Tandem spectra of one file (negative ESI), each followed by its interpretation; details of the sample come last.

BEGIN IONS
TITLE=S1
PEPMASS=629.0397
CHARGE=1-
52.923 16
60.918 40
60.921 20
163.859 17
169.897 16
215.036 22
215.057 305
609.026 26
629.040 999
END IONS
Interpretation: Ranked ion formulas (unconfirmed): C20H22O21P- (44% of fragment height). Eluted at 2.5 min.

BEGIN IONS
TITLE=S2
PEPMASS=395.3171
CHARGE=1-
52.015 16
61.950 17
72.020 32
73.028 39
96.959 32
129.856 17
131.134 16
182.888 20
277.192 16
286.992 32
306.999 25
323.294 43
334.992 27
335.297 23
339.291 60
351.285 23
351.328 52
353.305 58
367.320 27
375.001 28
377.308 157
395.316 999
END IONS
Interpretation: Neutral losses: H2O to 377.308, CO2 to 351.328, C2H4O2 to 335.297. Eluted at 2.9 min.

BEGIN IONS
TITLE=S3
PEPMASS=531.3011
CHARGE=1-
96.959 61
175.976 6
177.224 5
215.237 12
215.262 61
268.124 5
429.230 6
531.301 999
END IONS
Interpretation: Tentative composition C27H47O8S-. Eluted at 2.4 min.

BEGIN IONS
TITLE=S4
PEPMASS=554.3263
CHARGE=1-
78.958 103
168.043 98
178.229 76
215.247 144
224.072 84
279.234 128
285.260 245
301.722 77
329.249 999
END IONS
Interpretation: Ion C29H49NO7P-, likely [M-H]- of C29H50NO7P; structure open. Estimated probability 0.89. Eluted at 2.6 min.
Candidates for C29H50NO7P [M-H]-, with the chance of each: CCCCCC=CCC=CCC=CCC=CCC=CCCC(=O)OCC(O)COP(=O)(O)OCCN(C)C (in silico) (19%); other (81%)

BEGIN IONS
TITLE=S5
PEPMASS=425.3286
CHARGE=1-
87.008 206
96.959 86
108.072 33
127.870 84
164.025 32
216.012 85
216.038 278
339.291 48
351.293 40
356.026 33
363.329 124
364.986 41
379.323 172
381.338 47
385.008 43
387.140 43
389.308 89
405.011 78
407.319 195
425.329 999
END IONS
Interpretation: Neutral losses: H2O to 407.319, 2 H2O to 389.308. Eluted at 2.7 min.

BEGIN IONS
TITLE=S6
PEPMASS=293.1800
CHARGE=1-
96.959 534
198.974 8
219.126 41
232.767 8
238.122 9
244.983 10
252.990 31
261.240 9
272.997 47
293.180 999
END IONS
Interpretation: Ion C14H29O4S-, likely [M-H]- of C14H30O4S; structure open. Eluted at 2.8 min.

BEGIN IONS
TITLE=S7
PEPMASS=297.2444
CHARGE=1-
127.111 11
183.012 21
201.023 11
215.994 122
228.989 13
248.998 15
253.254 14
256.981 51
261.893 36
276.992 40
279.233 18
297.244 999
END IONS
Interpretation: Tentative composition C18H33O3-. Eluted at 2.6 min.

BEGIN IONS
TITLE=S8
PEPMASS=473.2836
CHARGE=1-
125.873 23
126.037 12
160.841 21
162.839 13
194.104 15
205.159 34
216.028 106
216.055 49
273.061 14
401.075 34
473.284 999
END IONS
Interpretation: Tentative composition C28H42O4P-. A better scan would help confirm this. Eluted at 2.7 min.

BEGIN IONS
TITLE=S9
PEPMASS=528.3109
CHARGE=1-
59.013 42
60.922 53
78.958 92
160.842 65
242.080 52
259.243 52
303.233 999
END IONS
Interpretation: Ion C27H47NO7P-, likely [M-H]- of C27H48NO7P; structure open. Eluted at 2.3 min.

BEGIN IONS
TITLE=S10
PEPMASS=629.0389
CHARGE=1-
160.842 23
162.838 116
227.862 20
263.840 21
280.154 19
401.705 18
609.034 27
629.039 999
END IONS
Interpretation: Reads as inorganic or metal-containing ion. Estimated probability 0.65. Eluted at 2.8 min.

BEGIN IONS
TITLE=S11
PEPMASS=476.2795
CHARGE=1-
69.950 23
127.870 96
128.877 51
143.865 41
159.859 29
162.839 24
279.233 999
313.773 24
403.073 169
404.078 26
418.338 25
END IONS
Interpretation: Ranked ion formulas (unconfirmed): C23H43NO7P- (32% of fragment height). Eluted at 2.5 min.

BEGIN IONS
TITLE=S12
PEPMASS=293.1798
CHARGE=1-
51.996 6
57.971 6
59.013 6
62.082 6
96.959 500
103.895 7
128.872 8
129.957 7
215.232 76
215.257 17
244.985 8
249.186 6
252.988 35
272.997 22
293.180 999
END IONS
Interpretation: Ion C14H29O4S-, likely [M-H]- of C14H30O4S; structure open. Eluted at 2.6 min.

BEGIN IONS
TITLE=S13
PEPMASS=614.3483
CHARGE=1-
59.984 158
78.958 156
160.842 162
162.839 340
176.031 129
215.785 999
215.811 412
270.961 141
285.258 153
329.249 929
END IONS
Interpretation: Composition C31H53NO9P-; not identified further. A better scan would help confirm this. Some main peaks are unassigned, so the spectrum may be mixed. Eluted at 2.6 min.

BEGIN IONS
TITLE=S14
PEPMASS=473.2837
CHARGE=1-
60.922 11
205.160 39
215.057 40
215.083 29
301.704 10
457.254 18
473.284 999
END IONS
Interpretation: Tentative composition C28H42O4P-. A better scan would help confirm this. Eluted at 2.8 min.

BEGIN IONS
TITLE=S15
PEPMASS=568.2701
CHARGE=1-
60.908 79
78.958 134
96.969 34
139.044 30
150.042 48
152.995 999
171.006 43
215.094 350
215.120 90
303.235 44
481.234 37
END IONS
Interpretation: Ranked ion formulas (unconfirmed): C27H42N3O8S- (73% of fragment height). Eluted at 2.6 min.

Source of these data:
Species: Danio rerio
Instrument: Thermo Q Exactive HF-X Orbitrap
Material: muscle
Time: 4 weeks
Genotype: wild type
Method: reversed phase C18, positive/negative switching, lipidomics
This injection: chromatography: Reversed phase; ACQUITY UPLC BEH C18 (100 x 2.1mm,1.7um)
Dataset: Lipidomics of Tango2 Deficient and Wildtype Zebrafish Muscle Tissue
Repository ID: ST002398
